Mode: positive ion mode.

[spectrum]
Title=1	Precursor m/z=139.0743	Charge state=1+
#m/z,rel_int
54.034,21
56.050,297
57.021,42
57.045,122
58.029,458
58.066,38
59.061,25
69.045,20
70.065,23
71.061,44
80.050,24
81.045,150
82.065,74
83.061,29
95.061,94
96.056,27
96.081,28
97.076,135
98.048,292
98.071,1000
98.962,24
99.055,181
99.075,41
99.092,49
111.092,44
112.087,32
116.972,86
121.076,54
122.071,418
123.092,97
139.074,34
Small ions: 122.071 C6H8N3+, 99.055 C4H7N2O+, 98.071 C4H8N3+, 97.076 C5H9N2+, 95.061 C5H7N2+, 82.065 C5H8N+, 81.045 C4H5N2+. RT 482 s.

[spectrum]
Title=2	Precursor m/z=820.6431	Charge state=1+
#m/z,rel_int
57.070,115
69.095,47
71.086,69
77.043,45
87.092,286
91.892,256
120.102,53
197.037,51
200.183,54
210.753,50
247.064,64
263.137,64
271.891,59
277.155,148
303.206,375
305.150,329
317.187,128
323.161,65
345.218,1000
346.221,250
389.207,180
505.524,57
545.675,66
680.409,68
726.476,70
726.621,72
Best ion formula, uncertain: C45H91NO9P+. RT 482 s.

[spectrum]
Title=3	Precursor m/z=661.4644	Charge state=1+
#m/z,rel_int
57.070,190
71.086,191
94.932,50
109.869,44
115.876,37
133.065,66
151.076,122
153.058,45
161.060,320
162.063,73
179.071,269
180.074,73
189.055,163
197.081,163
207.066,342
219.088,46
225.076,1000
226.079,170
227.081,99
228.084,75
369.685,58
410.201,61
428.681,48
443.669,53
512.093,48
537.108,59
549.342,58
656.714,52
Small ions: 71.086 C5H11+, 57.070 C4H9+. RT 480 s.

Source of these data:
Species: Mus musculus
MS platform: Q Exactive
Method: C18 positive mode DDA Q Exactive
Project: Maternal Infant Mouse Antibiotics
